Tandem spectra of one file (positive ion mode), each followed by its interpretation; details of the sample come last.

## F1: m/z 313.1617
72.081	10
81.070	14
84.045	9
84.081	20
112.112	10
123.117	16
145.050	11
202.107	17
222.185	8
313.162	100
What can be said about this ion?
By mass alone: 123.117 C9H15+, 112.112 C7H14N+, 84.081 C5H10N+, 84.045 C4H6NO+, 81.070 C6H9+, 72.081 C4H10N+. Possible markers: 84.081 (lysine or pipecolate immonium), 84.045 (glutamate or glutamine fragment). Elutes at 8.1 min.

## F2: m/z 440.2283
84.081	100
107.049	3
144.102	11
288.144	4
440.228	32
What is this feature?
By mass alone: 144.102 C7H14NO2+, 84.081 C5H10N+. Possible markers: 84.081 (lysine or pipecolate immonium). Ranked ion formulas (unconfirmed): C22H34NO8+, score 0.79; C23H38NO3S2+, score 0.17. Elutes at 8.1 min.

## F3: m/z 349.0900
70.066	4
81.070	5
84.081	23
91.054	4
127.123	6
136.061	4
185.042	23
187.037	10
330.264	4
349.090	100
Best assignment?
Mass differences fit C6H10O5 to 187.037. By mass alone: 127.123 C7H15N2+, 91.054 C7H7+, 84.081 C5H10N+, 81.070 C6H9+, 70.066 C4H8N+. Possible markers: 91.054 (benzyl or tropylium), 84.081 (lysine or pipecolate immonium), 70.066 (proline immonium). Elutes at 8.1 min.

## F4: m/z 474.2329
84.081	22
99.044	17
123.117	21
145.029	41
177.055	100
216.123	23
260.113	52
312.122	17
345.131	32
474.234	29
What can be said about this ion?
Best ion formula, uncertain: C22H36NO10+. This spectrum alone may not be enough to confirm it. Elutes at 8.2 min.
Peak formulas, by exact mass: 474.234 = C22H36NO10+ precursor; 260.113 = C11H18NO6+; 216.123 = C10H18NO4+; 177.055 = C10H9O3+; 145.029 = C9H5O2+; 123.117 = C9H15+; 99.044 = C5H7O2+

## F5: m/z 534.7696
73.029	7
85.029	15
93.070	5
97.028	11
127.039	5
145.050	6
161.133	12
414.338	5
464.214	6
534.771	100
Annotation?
By mass alone: 161.133 C12H17+, 145.050 C6H9O4+, 127.039 C6H7O3+, 97.028 C5H5O2+, 93.070 C7H9+, 85.029 C4H5O2+, 73.029 C3H5O2+. Elutes at 8.2 min.

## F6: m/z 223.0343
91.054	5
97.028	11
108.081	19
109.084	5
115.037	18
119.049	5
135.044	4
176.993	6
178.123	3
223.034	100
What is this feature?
Mass differences fit C2H6O to 176.993. By mass alone: 97.028 C5H5O2+. Elutes at 8.2 min.

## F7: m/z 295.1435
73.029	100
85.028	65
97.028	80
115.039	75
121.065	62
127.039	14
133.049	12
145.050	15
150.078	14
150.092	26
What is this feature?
By mass alone: 150.092 C9H12NO+, 121.065 C8H9O+, 115.039 C5H7O3+, 97.028 C5H5O2+, 85.028 C4H5O2+, 73.029 C3H5O2+. Elutes at 8.3 min.

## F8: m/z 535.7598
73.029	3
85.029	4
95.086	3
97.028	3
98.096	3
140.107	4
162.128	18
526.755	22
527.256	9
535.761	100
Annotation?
By mass alone: 162.128 C11H16N+, 140.107 C8H14NO+, 98.096 C6H12N+, 97.028 C5H5O2+, 95.086 C7H11+, 85.029 C4H5O2+, 73.029 C3H5O2+. Elutes at 8.3 min.

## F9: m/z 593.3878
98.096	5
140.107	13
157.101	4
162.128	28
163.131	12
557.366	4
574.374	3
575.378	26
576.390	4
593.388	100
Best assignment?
Ion C33H54NO8+, likely [M+H]+ of C33H53NO8; structure open. What was isolated is the M+1 isotope of that ion. Elutes at 8.3 min.

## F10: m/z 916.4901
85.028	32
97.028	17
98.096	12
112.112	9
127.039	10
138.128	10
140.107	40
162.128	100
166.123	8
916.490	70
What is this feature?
Ion C45H74NO18+, likely [M+H]+ of C45H73NO18; structure open. Elutes at 8.3 min.
Peak formulas, by exact mass: 916.490 = C45H74NO18+ precursor; 166.123 = C10H16NO+; 162.128 = C11H16N+; 140.107 = C8H14NO+; 138.128 = C9H16N+; 127.039 = C6H7O3+; 112.112 = C7H14N+; 98.096 = C6H12N+; 97.028 = C5H5O2+; 85.028 = C4H5O2+

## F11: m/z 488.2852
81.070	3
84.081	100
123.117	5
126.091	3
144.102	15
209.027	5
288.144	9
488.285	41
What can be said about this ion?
Ranked ion formulas (unconfirmed): C24H42NO9+, score 0.79. Assuming C24H42NO9+: assigned ions: 288.144 C13H22NO6+, 123.117 C9H15+. Elutes at 8.3 min.

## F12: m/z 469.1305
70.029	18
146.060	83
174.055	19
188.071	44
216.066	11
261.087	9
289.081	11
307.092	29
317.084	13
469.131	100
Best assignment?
Best ion formula, uncertain: C19H26NaO12+. This ion alone may not settle the call. Much of the strong signal is not assigned to this ion. Elutes at 8.3 min.

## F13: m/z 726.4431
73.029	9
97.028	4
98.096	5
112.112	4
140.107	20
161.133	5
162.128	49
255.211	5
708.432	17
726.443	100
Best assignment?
Ion C38H64NO12+, likely [M+H]+ of C38H63NO12; structure open. Likely class: Steroids and steroid derivatives. Elutes at 8.3 min.
Peak formulas, by exact mass: 726.443 = C38H64NO12+ precursor; 708.432 = C38H62NO11+ (H2O lost); 255.211 = C19H27+; 162.128 = C11H16N+; 161.133 = C12H17+; 140.107 = C8H14NO+; 112.112 = C7H14N+; 98.096 = C6H12N+; 97.028 = C5H5O2+; 73.029 = C3H5O2+

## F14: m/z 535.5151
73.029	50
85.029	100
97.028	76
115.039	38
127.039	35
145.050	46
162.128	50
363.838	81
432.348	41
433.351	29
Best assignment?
By mass alone: 162.128 C11H16N+, 127.039 C6H7O3+, 115.039 C5H7O3+, 97.028 C5H5O2+, 85.029 C4H5O2+, 73.029 C3H5O2+. Elutes at 8.3 min.

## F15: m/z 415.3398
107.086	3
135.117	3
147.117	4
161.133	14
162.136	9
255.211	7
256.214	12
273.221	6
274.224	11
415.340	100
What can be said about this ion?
Ion C27H44NO2+, likely [M+H]+ of C27H43NO2; structure open. What was isolated is the M+1 isotope of that ion. Elutes at 8.4 min.

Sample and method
Sample origin: Solanum lycopersicum
Mass spectrometer: Q Exactive
Time: 1 days post planting
Method: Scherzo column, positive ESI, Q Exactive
Material: Seedling
Extract: methanol-water (1:1)
Study: Tomato Endophyte Positive Mode
Repository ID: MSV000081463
